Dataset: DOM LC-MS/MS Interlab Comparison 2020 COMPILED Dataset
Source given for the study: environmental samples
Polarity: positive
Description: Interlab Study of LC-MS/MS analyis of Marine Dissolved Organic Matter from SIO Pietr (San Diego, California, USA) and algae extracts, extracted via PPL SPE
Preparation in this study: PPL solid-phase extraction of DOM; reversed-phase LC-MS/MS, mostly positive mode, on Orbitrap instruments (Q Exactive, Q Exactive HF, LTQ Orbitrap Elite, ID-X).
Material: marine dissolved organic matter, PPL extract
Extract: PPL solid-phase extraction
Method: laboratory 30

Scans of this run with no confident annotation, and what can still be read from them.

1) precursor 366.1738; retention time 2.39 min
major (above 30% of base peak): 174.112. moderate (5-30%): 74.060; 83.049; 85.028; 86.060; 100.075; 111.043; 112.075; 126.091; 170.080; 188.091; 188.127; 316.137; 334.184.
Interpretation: Likely formula C15H27NO9 ([M+H]+, ion C15H28NO9+).
Peak assignments: 74.060 C3H8NO+; 83.049 C5H7O+; 85.028 C4H5O2+; 86.060 C4H8NO+; 100.075 C5H10NO+; 111.043 C6H7O2+; 112.075 C6H10NO+; 126.091 C7H12NO+; 170.080 C8H12NO3+ loss of C7H16O6; 174.112 C8H16NO3+ loss of C7H12O6; 188.091 C8H14NO4+ loss of C7H14O5; 188.127 C9H18NO3+ loss of C6H10O6; 316.137 C14H22NO7+ loss of CH6O2

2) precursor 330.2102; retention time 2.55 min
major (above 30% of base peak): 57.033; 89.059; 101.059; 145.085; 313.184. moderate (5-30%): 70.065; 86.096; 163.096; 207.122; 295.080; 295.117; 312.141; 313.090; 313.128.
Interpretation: Likely formula C13H28O8 ([M+NH4]+, ion C13H32NO8+). Likely class: Glycerolipids.
Peak assignments: 57.033 C3H5O+; 89.059 C4H9O2+; 101.059 C5H9O2+; 145.085 C7H13O3+ loss of C6H19NO5; 163.096 C7H15O4+ loss of C6H17NO4; 313.184 C13H29O8+ loss of NH3
Structure candidates for C13H28O8 [M+NH4]+, most likely first: 7% OCCOCCOCCOCC(O)COCCOCCO (in silico); 4% OCCOCCOCCOCCOCC(O)COCCO (in silico); 3% pentaerythritol ethoxylate (3/4 EO/OH), OCCOCC(COCCO)(COCCO)COCCO; 86% something else

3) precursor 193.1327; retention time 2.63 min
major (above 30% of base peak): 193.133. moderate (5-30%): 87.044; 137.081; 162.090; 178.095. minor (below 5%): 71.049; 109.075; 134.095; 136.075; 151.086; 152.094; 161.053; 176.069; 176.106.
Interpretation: Likely formula C11H16N2O ([M+H]+, ion C11H17N2O+).

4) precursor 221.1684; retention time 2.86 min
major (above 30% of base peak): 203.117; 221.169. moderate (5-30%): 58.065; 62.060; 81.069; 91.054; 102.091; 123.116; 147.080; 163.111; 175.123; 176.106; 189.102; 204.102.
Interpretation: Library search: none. No confident formula. By mass alone: 102.091 C5H12NO+, 62.060 C2H8NO+, 58.065 C3H8N+.

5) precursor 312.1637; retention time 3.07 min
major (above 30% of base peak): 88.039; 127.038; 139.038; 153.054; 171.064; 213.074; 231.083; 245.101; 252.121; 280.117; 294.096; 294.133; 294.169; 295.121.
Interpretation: Best ion formula, uncertain: C12H26NO8+. The call may need more than this one scan.

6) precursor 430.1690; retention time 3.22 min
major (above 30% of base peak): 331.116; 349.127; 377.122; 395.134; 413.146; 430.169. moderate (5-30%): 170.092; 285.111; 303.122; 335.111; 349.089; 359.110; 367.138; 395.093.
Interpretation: Ion formula C19H28NO10+; adduct and structure open.
Peak assignments: 285.111 C17H17O4+ loss of C2H11NO6; 331.116 C18H19O6+ loss of CH9NO4; 335.111 C17H19O7+ loss of C2H9NO3; 349.089 C17H17O8+ loss of C2H11NO2; 349.127 C18H21O7+ loss of CH7NO3; 359.110 C19H19O7+ loss of H9NO3; 377.122 C19H21O8+ loss of 2 H2O + NH3; 430.169 precursor

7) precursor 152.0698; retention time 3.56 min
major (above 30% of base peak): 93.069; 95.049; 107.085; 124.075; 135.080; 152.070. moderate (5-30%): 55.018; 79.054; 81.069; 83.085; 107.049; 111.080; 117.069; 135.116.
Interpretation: Ion formula C8H10NO2+; adduct and structure open.

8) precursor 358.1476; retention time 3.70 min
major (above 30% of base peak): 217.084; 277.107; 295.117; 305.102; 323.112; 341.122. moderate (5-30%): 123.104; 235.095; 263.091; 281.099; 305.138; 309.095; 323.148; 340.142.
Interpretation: Ion formula C16H24NO8+; adduct and structure open.
Peak assignments: 217.084 C13H13O3+ loss of C3H11NO5; 235.095 C13H15O4+ loss of C3H9NO4; 263.091 C14H15O5+ loss of C2H9NO3; 281.099 C14H17O6+ loss of C2H7NO2; 309.095 C15H17O7+ loss of CH7NO; 341.122 C16H21O8+ loss of NH3

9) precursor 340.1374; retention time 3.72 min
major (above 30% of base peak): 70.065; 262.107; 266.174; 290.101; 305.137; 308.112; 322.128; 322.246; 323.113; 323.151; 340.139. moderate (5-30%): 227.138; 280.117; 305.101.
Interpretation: Ion formula C16H22NO7+; adduct and structure open.

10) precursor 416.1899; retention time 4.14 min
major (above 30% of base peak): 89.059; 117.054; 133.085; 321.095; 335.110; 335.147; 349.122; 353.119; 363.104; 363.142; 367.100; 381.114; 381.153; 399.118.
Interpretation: Ion formula C19H30NO9+; adduct and structure open.
Peak assignments: 89.059 C4H9O2+; 117.054 C5H9O3+; 133.085 C6H13O3+; 321.095 C16H17O7+ loss of C3H13NO2; 335.110 C17H19O7+ loss of C2H11NO2; 335.147 C18H23O6+ loss of CH7NO3; 363.142 C19H23O7+ loss of 2 H2O + NH3; 381.153 C19H25O8+ loss of H2O + NH3

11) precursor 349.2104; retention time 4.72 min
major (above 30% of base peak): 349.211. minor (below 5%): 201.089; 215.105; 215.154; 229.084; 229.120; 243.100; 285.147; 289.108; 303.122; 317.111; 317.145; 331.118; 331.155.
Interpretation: Best ion formula, uncertain: C19H29N2O4+. The call may need more than this one scan.

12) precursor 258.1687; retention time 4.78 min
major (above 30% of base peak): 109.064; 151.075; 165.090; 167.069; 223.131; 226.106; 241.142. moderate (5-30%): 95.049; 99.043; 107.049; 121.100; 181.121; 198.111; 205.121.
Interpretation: Likely formula C13H20O4 ([M+NH4]+, ion C13H24NO4+).
Peak assignments: 95.049 C6H7O+ loss of C7H17NO3; 99.043 C5H7O2+ loss of C8H17NO2; 107.049 C7H7O+ loss of C6H17NO3; 109.064 C7H9O+ loss of C6H15NO3; 121.100 C9H13+ loss of C4H11NO4; 165.090 C10H13O2+ loss of C3H11NO2; 181.121 C11H17O2+ loss of C2H7NO2; 198.111 C10H16NO3+ loss of C3H8O; 205.121 C13H17O2+ loss of 2 H2O + NH3; 223.131 C13H19O3+ loss of H2O + NH3; 241.142 C13H21O4+ loss of NH3

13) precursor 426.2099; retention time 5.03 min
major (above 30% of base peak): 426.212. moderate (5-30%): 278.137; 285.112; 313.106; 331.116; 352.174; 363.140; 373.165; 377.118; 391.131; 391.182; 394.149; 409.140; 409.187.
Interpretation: Best ion formula, uncertain: C21H32NO8+.

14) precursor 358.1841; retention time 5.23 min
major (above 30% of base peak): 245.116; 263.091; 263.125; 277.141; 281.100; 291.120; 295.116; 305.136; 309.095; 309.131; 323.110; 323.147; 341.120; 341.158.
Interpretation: Likely formula C17H24O7 ([M+NH4]+, ion C17H28NO7+).
Peak assignments: 245.116 C15H17O3+ loss of C2H11NO4; 263.091 C14H15O5+ loss of C3H13NO2; 263.125 C15H19O4+ loss of C2H9NO3; 277.141 C16H21O4+ loss of CH7NO3; 281.100 C14H17O6+ loss of C3H11NO; 291.120 C16H19O5+ loss of CH9NO2; 295.116 C15H19O6+ loss of C2H9NO; 305.136 C17H21O5+ loss of 2 H2O + NH3; 309.131 C16H21O6+ loss of CH7NO; 323.147 C17H23O6+ loss of H2O + NH3; 341.158 C17H25O7+ loss of NH3

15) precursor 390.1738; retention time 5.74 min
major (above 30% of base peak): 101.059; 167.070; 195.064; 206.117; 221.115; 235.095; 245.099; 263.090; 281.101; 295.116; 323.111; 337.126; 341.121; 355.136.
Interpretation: Ion formula C17H28NO9+; adduct and structure open.
Peak assignments: 101.059 C5H9O2+; 167.070 C9H11O3+; 195.064 C10H11O4+ loss of C7H17NO5; 206.117 C12H16NO2+ loss of C5H12O7; 221.115 C13H17O3+ loss of C4H11NO6; 263.090 C14H15O5+ loss of C3H13NO4; 281.101 C14H17O6+ loss of C3H11NO3; 295.116 C15H19O6+ loss of C2H9NO3; 323.111 C16H19O7+ loss of CH9NO2; 337.126 C17H21O7+ loss of 2 H2O + NH3; 341.121 C16H21O8+ loss of CH7NO; 355.136 C17H23O8+ loss of H2O + NH3
